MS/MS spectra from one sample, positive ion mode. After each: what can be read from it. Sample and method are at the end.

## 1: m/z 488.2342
(84.0830,7%),(86.0610,21%) <C4H8NO+>,(86.0986,15%),(87.0589,13%),
(115.0923,7%),(127.0886,10%),(129.1033,6%) <C6H13N2O+>,(130.0502,11%) <C5H8NO3+>,
(143.0812,66%) <C6H11N2O2+>,(143.1168,51%) <C7H15N2O+>,(144.0786,10%),(148.0613,16%),
(153.0691,10%) <C12H9+>,(171.0458,6%),(171.0753,83%) <C7H11N2O3+>,(181.0646,8%) <C13H9O+>,
(183.1152,6%) <C14H15+>,(187.0716,9%) <C7H11N2O4+>,(187.1038,6%),(197.0985,9%),
(205.0816,53%) <C7H13N2O5+>,(210.0419,7%),(224.1069,7%) <C15H14NO+>,(300.1230,22%) <C17H18NO4+ loss of C3H16N4O5>,
(318.1260,100%),(319.1320,27%),(364.0282,6%),(433.8839,6%)
Call: C20H34N5O9+; most likely C20H33N5O9 as [M+H]+. No structure assigned. Confidence 0.72. It comes off at 163 s.
Structure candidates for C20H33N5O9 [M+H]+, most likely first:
  CC(C)CC(NC(=O)CN)C(=O)N1CC(O)CC1C(=O)NCC(=O)NC(CCC(=O)O)C(=O)O (0.25)
  CCC(C)C(NC(=O)CN)C(=O)N1CC(O)CC1C(=O)NCC(=O)NC(CCC(=O)O)C(=O)O (in silico) (0.03)
  other (0.72)

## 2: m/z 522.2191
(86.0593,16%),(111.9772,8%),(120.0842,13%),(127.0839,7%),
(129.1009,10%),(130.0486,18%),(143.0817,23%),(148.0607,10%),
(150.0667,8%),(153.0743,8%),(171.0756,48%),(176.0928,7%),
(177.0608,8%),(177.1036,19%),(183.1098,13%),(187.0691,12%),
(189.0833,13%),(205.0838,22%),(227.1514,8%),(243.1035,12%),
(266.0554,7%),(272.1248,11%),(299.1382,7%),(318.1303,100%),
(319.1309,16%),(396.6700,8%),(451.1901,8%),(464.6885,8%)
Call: By mass alone: 86.0593 C4H8NO+. No confident formula. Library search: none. It comes off at 175 s.

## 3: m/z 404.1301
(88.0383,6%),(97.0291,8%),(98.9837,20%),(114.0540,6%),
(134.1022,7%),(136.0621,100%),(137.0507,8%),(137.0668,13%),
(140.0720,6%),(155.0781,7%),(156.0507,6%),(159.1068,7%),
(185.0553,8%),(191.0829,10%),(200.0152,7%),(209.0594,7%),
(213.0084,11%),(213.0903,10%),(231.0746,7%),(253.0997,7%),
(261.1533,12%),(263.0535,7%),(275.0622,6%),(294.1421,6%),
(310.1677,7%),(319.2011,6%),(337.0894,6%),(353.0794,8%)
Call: By mass alone: 88.0383 C3H6NO2+. No confident formula. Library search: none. It comes off at 177 s.

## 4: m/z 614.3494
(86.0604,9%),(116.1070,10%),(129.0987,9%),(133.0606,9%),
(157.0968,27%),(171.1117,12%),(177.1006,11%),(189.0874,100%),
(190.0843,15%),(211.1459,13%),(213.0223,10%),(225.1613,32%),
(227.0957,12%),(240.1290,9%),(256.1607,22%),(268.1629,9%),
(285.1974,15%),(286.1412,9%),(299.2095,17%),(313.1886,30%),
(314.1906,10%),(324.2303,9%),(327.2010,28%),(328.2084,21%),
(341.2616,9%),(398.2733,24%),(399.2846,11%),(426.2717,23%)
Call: By mass alone: 86.0604 C4H8NO+. No confident formula. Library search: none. It comes off at 198 s.

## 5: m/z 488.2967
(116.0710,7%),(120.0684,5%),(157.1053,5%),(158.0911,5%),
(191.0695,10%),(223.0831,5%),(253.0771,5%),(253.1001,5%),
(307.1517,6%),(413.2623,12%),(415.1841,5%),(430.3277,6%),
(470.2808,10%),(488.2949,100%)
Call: Composition C26H43NNaO6+; not identified further. Another ion of the same compound would help confirm this. It comes off at 300 s.

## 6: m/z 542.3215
(83.0857,3%),(104.1064,36%) <C5H14NO+>,(105.1101,4%),(123.1158,3%),
(133.0999,4%),(137.1360,5%),(139.1048,4%),(146.9800,36%),
(176.9890,3%),(181.0829,3%),(197.1166,6%) <C11H17O3+>,(311.1559,3%),
(337.2677,19%),(432.9679,3%),(439.2121,7%),(440.2211,5%),
(443.2613,3%),(483.2462,100%) <C23H41NaO7P+ loss of C3H9N>,(484.2469,30%),(487.2575,3%),
(518.2279,4%),(524.3749,4%),(542.3179,3%) <C26H50NNaO7P+ precursor>
Call: C26H50NNaO7P+; most likely C26H50NO7P as [M+Na]+. No structure assigned. Likely class: Glycerophospholipids. Confidence 0.96. It comes off at 388 s.

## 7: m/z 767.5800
(123.0798,7%) <C8H11O+>,(135.1141,8%),(141.0860,7%),(143.0729,11%),
(155.0640,9%),(181.0809,15%),(181.1217,8%) <C11H17O2+>,(187.1106,8%) <C13H15O+>,
(193.0822,15%),(196.0956,9%),(209.0815,11%) <C11H13O4+>,(211.0971,8%) <C11H15O4+>,
(219.1755,9%) <C15H23O+>,(237.1066,14%),(267.1526,7%),(307.1982,7%),
(323.1596,12%),(337.1963,8%) <C26H25+>,(351.1754,8%) <C26H23O+>,(357.2770,100%) <C24H37O2+>,
(358.2814,23%),(365.1915,7%) <C27H25O+>,(375.2946,7%),(386.1916,14%),
(395.1772,7%),(457.2316,8%),(465.2864,9%) <C26H41O7+>,(479.2468,9%)
Call: C48H79O7+; most likely C48H78O7 as [M+H]+. No structure assigned. A better scan would help confirm this. Confidence 0.71. It comes off at 576 s.
Structure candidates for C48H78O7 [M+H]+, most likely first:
  CC(CCC(=O)OC1CCC2(C)C(C1)CC(O)C1C2CCC2(C)C(C(C)CCC(=O)O)CCC12)C1CCC2C3C(O)CC4CC(O)CCC4(C)C3CCC12C (0.10)
  CC(CCC(=O)OC1CCC2(C)C(CCC3C2CC(O)C2(C)C(C(C)CCC(=O)O)CCC32)C1)C1CCC2C3CCC4CC(O)CCC4(C)C3CC(O)C12C (0.03)
  other (0.87)

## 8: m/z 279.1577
(91.0562,9%),(117.0715,6%),(121.0310,18%),(123.0379,6%),
(133.1014,5%) <C10H13+ loss of C6H10O4>,(142.0769,6%),(149.0225,100%) <C8H5O3+ loss of C8H18O>,(149.1008,7%),
(150.0243,27%),(177.0908,11%) <C11H13O2+ loss of C5H10O2>,(205.0968,6%),(218.1071,6%)
Call: C16H23O4+; most likely C16H22O4 as [M+H]+. No structure assigned. Confidence 0.88. It comes off at 583 s.
Structure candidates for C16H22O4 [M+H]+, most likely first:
  Dibutyl phthalate, CCCCOC(=O)c1ccccc1C(=O)OCCCC (0.34)
  Diisobutyl phthalate, CC(C)COC(=O)c1ccccc1C(=O)OCC(C)C (0.07)
  other (0.59)

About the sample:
MS platform: maXis
Study design: Fecal cultures were incubated with microbially conjugated bile acids (amino acid conjugates of Gly, Ile, Leu, Phe, Tyr) at three concentrations. Blanks, extraction blanks, no-sample wells and unexposed fecal samples serve as controls.
Run type: blank
Method: LC-MS maXis
Study: Fecul Cultures with Microbially Conjugated Bile Acids
Tags: Bile acid
